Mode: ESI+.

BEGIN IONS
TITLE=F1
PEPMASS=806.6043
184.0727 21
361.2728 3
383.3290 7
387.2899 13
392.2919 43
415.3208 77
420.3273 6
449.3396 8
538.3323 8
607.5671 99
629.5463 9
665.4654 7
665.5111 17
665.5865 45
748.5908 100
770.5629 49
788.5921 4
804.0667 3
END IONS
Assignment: Best ion formula, uncertain: C47H85NO7P+. Elutes at 7.8 min.
Fragment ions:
  184.0727 C5H15NO4P+
  383.3290 C27H43O+
  387.2899 C25H39O3+
  392.2919 C20H43NO4P+
  415.3208 C27H43O3+
  420.3273 C29H42NO+
  449.3396 C24H50O5P+
  607.5671 C39H75O4+
  629.5463 C41H73O4+
  665.5111 C39H72NO5P+•
  665.5865 C45H77O3+
  770.5629 C47H79O6P+•

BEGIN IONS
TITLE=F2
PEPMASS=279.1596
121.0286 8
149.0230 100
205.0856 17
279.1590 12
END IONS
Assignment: Tentatively Dibutyl phthalate, CCCCOC(=O)c1ccccc1C(=O)OCCCC or a related isomer (C16H22O4, [M+H]+). Elutes at 7.8 min.
Possible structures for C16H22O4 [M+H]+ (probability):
  Octyl hydrogen phthalate, CCCCCCCCOC(=O)c1ccccc1C(=O)O, p=0.30
  Dibutyl phthalate, CCCCOC(=O)c1ccccc1C(=O)OCCCC, p=0.17
  Diisobutyl phthalate, CC(C)COC(=O)c1ccccc1C(=O)OCC(C)C, p=0.06
  Butyl isobutyl phthalate, CCCCOC(=O)c1ccccc1C(=O)OCC(C)C, p=0.03
  none of these, p=0.44
Fragment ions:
  121.0286 C7H5O2+
  149.0230 C8H5O3+
  205.0856 C12H13O3+
  279.1590 C16H23O4+ (precursor)

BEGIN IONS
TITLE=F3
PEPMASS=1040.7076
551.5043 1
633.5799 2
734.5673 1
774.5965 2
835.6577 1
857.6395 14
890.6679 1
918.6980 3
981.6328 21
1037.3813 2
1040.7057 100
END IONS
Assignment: Likely the lipid PC 54:12 (C62H100NO8P, [M+Na]+). Elutes at 7.8 min.
Fragment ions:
  981.6328 C59H91NaO8P+
  1040.7057 C62H100NNaO8P+ (precursor)

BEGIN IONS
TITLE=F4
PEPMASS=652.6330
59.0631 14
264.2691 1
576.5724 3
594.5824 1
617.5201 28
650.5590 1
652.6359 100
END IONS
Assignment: Reads as inorganic or metal-containing ion. A better scan would help confirm this. Elutes at 7.9 min.

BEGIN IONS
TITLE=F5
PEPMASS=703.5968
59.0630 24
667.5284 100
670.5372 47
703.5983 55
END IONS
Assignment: Ion formula C43H79N2O5+; adduct and structure open. Another ion of the same compound would help confirm this. Much of the strong signal is not assigned to this ion. Elutes at 8.0 min.

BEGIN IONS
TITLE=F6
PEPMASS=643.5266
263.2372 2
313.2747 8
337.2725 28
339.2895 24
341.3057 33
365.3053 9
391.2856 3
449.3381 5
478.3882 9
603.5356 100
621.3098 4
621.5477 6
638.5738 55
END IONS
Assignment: Likely formula C39H72O5 ([M+Na]+, ion C39H72NaO5+). Elutes at 8.0 min.
Fragment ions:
  313.2747 C19H37O3+
  339.2895 C21H39O3+
  341.3057 C21H41O3+
  365.3053 C23H41O3+

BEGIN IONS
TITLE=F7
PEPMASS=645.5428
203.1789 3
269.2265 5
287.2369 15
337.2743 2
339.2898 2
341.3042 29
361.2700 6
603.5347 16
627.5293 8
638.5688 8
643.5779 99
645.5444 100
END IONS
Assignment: Best ion formula, uncertain: C41H73O5+. Elutes at 8.0 min.

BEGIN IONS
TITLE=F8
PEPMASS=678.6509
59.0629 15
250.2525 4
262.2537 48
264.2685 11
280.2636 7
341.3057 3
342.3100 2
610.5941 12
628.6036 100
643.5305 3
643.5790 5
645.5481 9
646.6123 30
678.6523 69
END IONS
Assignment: Reads as inorganic or metal-containing ion. A better scan would help confirm this. Elutes at 8.0 min.

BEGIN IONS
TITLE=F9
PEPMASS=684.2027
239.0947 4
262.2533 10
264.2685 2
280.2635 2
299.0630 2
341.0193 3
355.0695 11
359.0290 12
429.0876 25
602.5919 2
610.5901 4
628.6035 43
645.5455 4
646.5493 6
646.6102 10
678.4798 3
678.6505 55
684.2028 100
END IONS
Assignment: Reads as siloxane background ion. A better scan would help confirm this. Elutes at 8.1 min.

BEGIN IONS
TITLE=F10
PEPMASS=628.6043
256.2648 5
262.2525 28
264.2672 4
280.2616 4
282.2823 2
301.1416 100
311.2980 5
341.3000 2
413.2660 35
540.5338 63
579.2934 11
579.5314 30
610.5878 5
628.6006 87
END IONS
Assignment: Ion formula C42H78NO2+; adduct and structure open. A better scan would help confirm this. Much of the strong signal is not assigned to this ion. Elutes at 8.1 min.

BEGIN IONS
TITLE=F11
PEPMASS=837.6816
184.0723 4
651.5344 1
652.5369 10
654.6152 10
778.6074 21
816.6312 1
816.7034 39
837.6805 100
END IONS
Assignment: Ion formula C47H95N2NaO6P+; adduct and structure open. Elutes at 8.2 min.

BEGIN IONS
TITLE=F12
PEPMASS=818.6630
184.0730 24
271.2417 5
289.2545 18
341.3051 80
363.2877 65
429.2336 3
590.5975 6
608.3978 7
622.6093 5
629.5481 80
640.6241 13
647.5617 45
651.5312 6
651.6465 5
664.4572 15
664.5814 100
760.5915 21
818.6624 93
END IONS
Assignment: Likely the lipid PC 38:0 (C46H92NO8P, [M+H]+). Elutes at 8.2 min.
Fragment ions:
  184.0730 C5H15NO4P+
  271.2417 C20H31+
  341.3051 C21H41O3+
  363.2877 C23H39O3+
  640.6241 C40H82NO4+
  651.5312 C36H76O7P+
  664.5814 C45H76O3+•
  818.6624 C46H93NO8P+ (precursor)

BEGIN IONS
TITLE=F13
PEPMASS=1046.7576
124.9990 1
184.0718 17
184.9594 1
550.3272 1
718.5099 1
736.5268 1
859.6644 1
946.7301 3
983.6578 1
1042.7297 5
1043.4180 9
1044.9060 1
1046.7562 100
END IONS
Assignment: Best ion formula, uncertain: C64H105NO8P+. Another ion of the same compound would help confirm this. Elutes at 8.2 min.

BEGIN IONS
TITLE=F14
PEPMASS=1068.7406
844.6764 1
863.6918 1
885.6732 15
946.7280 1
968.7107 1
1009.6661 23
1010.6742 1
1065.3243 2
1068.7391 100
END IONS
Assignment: Likely formula C64H104NO8P ([M+Na]+, ion C64H104NNaO8P+). A better scan would help confirm this. Elutes at 8.3 min.
Fragment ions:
  1009.6661 C61H95NaO8P+
  1068.7391 C64H104NNaO8P+ (precursor)

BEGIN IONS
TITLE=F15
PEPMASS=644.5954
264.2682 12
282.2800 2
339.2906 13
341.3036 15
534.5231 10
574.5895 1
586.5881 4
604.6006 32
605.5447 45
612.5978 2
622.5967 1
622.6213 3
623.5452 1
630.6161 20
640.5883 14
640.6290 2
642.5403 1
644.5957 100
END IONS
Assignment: Best ion formula, uncertain: C40H79NNaO3+. Class: Sphingolipids. Elutes at 8.5 min.
Fragment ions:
  264.2682 C18H34N+
  282.2800 C18H36NO+
  339.2906 C21H39O3+
  341.3036 C21H41O3+
  586.5881 C38H77NNaO+
  644.5957 C40H79NNaO3+ (precursor)

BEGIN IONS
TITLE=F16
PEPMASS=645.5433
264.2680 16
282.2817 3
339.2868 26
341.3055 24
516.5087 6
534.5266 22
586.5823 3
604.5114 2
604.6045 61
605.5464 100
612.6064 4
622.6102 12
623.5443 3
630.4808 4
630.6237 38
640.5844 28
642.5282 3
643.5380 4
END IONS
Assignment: Ion formula C39H74NaO5+; adduct and structure open. Another ion of the same compound would help confirm this. Elutes at 8.5 min.

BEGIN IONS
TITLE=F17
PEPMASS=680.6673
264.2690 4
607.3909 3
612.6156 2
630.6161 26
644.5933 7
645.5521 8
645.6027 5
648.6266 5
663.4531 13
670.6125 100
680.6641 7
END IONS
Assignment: Reads as inorganic or metal-containing ion. Elutes at 8.5 min.

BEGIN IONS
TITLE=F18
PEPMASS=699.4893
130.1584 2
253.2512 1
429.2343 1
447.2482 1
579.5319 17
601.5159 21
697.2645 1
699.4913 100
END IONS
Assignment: Likely formula C37H73O8P ([M+Na]+, ion C37H73NaO8P+). Class: Glycerophospholipids. Elutes at 8.5 min.
Fragment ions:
  579.5319 C35H72NaO4+
  601.5159 C37H70NaO4+
  699.4913 C37H73NaO8P+ (precursor)

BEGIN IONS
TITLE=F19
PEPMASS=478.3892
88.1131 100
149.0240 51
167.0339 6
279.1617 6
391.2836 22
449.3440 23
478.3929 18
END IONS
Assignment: Best ion formula, uncertain: C29H52NO4+. A better scan would help confirm this. Elutes at 8.6 min.

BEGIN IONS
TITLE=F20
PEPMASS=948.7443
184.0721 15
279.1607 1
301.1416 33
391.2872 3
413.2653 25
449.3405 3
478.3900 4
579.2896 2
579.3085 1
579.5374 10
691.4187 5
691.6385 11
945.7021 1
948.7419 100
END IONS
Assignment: Likely the lipid PC 48:5 (C56H102NO8P, [M+H]+). A better scan would help confirm this. Elutes at 8.6 min.
Fragment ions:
  184.0721 C9H12O4+•
  413.2653 C19H42O7P+
  478.3900 C29H52NO4+
  948.7419 C56H103NO8P+ (precursor)

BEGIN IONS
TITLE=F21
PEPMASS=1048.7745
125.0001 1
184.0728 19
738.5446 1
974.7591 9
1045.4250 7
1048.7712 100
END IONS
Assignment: Best ion formula, uncertain: C64H107NO8P+. Elutes at 8.6 min.
Fragment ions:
  125.0001 C2H6O4P+
  184.0728 C5H15NO4P+
  1048.7712 C64H107NO8P+ (precursor)

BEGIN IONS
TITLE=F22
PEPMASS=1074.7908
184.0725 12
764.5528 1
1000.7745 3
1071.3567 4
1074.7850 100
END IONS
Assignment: Tentatively the lipid PC 58:12 (C66H108NO8P, [M+H]+). Another ion of the same compound would help confirm this. Elutes at 8.7 min.
Fragment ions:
  184.0725 C5H15NO4P+
  1074.7850 C66H109NO8P+ (precursor)

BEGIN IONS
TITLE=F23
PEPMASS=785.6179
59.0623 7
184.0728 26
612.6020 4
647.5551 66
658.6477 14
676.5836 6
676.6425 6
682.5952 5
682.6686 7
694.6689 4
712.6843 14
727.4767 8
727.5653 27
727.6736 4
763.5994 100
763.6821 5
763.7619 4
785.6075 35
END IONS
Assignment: Best ion formula, uncertain: C44H86N2O7P+. Elutes at 8.8 min.

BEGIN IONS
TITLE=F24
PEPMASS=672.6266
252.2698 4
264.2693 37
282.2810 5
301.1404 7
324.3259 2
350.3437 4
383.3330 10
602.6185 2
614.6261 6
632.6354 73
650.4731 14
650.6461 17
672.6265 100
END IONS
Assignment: Likely formula C42H83NO3 ([M+Na]+, ion C42H83NNaO3+). Class: Sphingolipids. Elutes at 8.9 min.
Fragment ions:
  252.2698 C17H34N+
  264.2693 C18H34N+
  350.3437 C23H44NO+
  614.6261 C42H80NO+
  632.6354 C42H82NO2+
  672.6265 C42H83NNaO3+ (precursor)

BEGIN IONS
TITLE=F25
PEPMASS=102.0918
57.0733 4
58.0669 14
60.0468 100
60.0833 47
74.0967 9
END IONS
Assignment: Best ion formula, uncertain: C5H12NO+. Elutes at 8.9 min.

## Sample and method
Source: Mus musculus
Sample: material: retinal tissue; time: 1 year old; genotype: Abca1/Abcg1 double knockout, rod specific
Dataset: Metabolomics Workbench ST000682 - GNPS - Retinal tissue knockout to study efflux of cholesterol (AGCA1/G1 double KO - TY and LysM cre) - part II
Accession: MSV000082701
